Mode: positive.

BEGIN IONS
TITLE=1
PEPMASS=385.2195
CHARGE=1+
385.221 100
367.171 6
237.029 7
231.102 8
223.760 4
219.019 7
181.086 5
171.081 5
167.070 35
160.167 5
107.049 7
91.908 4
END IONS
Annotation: Small ions: 107.049 C7H7O+. Formula: undetermined. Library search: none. It comes off at 2.0 min.

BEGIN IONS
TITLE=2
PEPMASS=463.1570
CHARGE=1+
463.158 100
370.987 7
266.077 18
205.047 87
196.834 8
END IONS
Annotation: Best ion formula, uncertain: C21H28NaO10+. (p = 0.89). It comes off at 1.5 min.
Peaks: 205.047 = C9H10NaO4+; 266.077 = C11H15NaO6+•; 463.158 = precursor

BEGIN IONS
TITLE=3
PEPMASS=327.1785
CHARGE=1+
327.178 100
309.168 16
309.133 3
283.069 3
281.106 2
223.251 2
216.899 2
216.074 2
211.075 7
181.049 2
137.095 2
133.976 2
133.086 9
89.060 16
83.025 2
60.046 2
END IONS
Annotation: Losses from the precursor: H2O to 309.168. Small ions: 133.086 C6H13O3+, 89.060 C4H9O2+, 83.025 C3H3N2O+. Formula: undetermined. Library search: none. It comes off at 2.3 min.

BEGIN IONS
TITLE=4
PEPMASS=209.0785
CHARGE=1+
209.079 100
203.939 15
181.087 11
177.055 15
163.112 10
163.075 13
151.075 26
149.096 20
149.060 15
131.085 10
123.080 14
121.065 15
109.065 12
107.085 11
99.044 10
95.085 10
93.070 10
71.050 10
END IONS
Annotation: Best ion formula, uncertain: C9H14NaO4+. A better scan would help confirm this. (p = 0.76). It comes off at 1.1 min.
Peaks: 71.050 = C4H7O+ loss of C5H7NaO3; 93.070 = C7H9+ loss of C2H5NaO4; 95.085 = C7H11+ loss of C2H3NaO4; 99.044 = C5H7O2+ loss of C4H7NaO2; 107.085 = C8H11+ loss of CH3NaO4; 109.065 = C7H9O+ loss of C2H5NaO3; 121.065 = C8H9O+ loss of CH5NaO3; 123.080 = C8H11O+ loss of CH3NaO3; 149.060 = C9H9O2+ loss of H5NaO2; 151.075 = C9H11O2+ loss of H3NaO2; 209.079 = precursor

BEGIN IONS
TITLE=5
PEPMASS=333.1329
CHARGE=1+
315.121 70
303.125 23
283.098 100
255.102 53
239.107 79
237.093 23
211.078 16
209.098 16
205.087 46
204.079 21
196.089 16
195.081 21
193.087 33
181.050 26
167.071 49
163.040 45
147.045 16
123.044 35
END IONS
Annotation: Ion C18H21O6+, likely [M+H]+ of C18H20O6; structure open. (p = 0.74). It comes off at 2.2 min.
Peaks: 123.044 = C7H7O2+; 147.045 = C9H7O2+ loss of C9H14O4; 163.040 = C9H7O3+ loss of C9H14O3; 181.050 = C9H9O4+ loss of C9H12O2; 195.081 = C14H11O+ loss of C4H10O5; 196.089 = C14H12O+•; 204.079 = C12H12O3+•; 239.107 = C16H15O2+ loss of C2H6O4; 255.102 = C16H15O3+ loss of C2H6O3; 283.098 = C17H15O4+ loss of CH6O2

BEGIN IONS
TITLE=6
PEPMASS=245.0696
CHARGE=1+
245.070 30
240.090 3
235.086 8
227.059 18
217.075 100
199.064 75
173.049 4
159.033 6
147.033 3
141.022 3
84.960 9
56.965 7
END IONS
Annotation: Likely metal adduct ion. (p = 0.85). It comes off at 0.8 min.

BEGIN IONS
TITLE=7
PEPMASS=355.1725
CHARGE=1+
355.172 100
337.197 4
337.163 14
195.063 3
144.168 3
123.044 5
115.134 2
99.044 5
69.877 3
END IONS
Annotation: Best ion formula, uncertain: C16H28NaO7+. (p = 0.65). It comes off at 2.3 min.
Peaks: 99.044 = C5H7O2+; 123.044 = C7H7O2+; 195.063 = C8H12NaO4+ loss of C8H16O3; 337.163 = C16H26NaO6+ loss of H2O; 355.172 = precursor

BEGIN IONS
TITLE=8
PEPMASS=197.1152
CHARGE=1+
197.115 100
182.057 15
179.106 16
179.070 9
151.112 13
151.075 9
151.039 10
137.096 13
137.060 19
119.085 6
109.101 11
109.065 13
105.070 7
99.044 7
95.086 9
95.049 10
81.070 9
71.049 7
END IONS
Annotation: Small ions: 119.085 C9H11+, 109.101 C8H13+, 109.065 C7H9O+, 105.070 C8H9+, 99.044 C5H7O2+, 71.049 C4H7O+. Formula: undetermined. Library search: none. It comes off at 1.7 min.

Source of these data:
Organism: Homo sapiens
Acquired on: Q Exactive
Time: day 11
Extract: ethanol-water (1:1)
Clinical group: Staphylococcus aureus device infection
Material: skin swab
Method: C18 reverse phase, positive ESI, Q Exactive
Treatment: bacteriophage therapy with antibiotics
Dataset: Bacteriophage
Repository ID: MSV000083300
